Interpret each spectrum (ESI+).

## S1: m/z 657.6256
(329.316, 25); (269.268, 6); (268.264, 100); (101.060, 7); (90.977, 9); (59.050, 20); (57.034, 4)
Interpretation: Best ion formula, uncertain: C38H81N4O4+. Observed at 4206 s.
Structure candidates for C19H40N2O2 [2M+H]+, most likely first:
N,N-dimethyl-3-(tetradecanoylamino)propan-1-amine oxide, CCCCCCCCCCCCCC(=O)NCCC[N+](C)(C)[O-], p=0.30
none of these, p=0.70

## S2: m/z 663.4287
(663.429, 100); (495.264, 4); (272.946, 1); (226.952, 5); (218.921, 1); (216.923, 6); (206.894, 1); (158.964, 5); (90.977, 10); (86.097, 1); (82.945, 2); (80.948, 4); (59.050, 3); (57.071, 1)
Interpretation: By mass alone: 86.097 C5H12N+, 59.050 C3H7O+. No confident formula. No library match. Observed at 4334 s.

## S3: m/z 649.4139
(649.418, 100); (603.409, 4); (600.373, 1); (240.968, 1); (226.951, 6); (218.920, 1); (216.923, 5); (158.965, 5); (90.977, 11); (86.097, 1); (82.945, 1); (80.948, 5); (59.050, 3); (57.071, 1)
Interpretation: By mass alone: 86.097 C5H12N+. No confident formula. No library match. Observed at 4328 s.

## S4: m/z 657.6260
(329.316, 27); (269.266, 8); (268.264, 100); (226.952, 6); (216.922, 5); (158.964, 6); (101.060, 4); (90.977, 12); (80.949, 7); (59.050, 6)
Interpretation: Best ion formula, uncertain: C38H81N4O4+. Observed at 4357 s.
Structure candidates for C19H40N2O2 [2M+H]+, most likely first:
N,N-dimethyl-3-(tetradecanoylamino)propan-1-amine oxide, CCCCCCCCCCCCCC(=O)NCCC[N+](C)(C)[O-], p=0.30
none of these, p=0.70

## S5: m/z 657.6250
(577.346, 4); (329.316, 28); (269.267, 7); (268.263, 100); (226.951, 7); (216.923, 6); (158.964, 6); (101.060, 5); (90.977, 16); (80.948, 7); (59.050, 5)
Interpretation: Best ion formula, uncertain: C38H81N4O4+. Observed at 4385 s.
Structure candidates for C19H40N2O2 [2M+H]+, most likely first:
N,N-dimethyl-3-(tetradecanoylamino)propan-1-amine oxide, CCCCCCCCCCCCCC(=O)NCCC[N+](C)(C)[O-], p=0.30
none of these, p=0.70

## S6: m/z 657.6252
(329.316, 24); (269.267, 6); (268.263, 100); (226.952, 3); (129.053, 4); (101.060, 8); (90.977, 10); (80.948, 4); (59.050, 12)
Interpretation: Best ion formula, uncertain: C38H81N4O4+. Observed at 4263 s.
Structure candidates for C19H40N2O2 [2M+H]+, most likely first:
N,N-dimethyl-3-(tetradecanoylamino)propan-1-amine oxide, CCCCCCCCCCCCCC(=O)NCCC[N+](C)(C)[O-], p=0.30
none of these, p=0.70

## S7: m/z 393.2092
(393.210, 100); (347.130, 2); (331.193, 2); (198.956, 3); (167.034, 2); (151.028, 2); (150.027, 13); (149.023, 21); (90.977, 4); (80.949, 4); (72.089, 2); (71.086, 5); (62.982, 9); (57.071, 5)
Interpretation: By mass alone: 149.023 C8H5O3+, 71.086 C5H11+. No confident formula. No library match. Observed at 4356 s.

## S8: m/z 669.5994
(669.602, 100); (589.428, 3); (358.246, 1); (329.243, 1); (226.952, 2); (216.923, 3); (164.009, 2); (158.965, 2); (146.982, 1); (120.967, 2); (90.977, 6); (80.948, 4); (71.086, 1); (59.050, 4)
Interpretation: Reads as inorganic or metal-containing ion. Observed at 4302 s.

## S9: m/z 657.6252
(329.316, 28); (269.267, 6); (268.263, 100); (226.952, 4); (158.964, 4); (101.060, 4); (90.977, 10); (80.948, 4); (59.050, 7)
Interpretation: Best ion formula, uncertain: C38H81N4O4+. Observed at 4314 s.
Structure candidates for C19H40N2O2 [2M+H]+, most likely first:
N,N-dimethyl-3-(tetradecanoylamino)propan-1-amine oxide, CCCCCCCCCCCCCC(=O)NCCC[N+](C)(C)[O-], p=0.30
none of these, p=0.70

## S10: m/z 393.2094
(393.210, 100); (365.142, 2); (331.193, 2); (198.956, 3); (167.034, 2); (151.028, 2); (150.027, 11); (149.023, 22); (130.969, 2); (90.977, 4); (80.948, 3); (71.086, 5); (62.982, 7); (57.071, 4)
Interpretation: By mass alone: 149.023 C8H5O3+, 71.086 C5H11+. No confident formula. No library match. Observed at 4315 s.

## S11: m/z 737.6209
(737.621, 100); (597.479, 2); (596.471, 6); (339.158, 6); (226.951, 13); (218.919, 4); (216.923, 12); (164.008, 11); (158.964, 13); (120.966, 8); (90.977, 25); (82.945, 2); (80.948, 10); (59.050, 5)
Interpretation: By mass alone: 59.050 C3H7O+. No confident formula. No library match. Observed at 4387 s.

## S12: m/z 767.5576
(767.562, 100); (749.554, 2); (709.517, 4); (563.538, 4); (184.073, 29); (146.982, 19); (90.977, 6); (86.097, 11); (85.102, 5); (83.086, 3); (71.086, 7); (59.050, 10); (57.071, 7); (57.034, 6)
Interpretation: By mass alone: 86.097 C5H12N+, 85.102 C6H13+, 83.086 C6H11+, 71.086 C5H11+. No confident formula. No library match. Observed at 4229 s.

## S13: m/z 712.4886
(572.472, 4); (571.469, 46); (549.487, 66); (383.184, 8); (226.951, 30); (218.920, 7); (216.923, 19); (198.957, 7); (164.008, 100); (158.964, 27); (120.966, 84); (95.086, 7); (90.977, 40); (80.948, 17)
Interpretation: C37H72NNaO8P+; most likely C37H72NO8P as [M+Na]+. No structure assigned. Observed at 4392 s.

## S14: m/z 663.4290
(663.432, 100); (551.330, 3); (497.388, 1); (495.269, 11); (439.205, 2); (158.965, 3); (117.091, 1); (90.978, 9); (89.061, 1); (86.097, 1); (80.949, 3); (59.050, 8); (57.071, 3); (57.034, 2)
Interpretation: By mass alone: 117.091 C6H13O2+. No confident formula. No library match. Observed at 4224 s.

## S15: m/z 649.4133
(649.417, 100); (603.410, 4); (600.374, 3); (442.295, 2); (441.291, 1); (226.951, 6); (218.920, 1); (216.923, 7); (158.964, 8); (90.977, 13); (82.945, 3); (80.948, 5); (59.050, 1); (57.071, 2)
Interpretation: Precursor loses CH2O2 to 603.410. By mass alone: 59.050 C3H7O+, 57.071 C4H9+. No confident formula. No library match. Observed at 4384 s.

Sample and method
Sample origin: Bathymodiolus gladius
Acquired on: Q Exactive
Preparation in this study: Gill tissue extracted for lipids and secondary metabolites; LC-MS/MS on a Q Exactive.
Material: gill tissue
Title: Bathymodiolus comp
Accession: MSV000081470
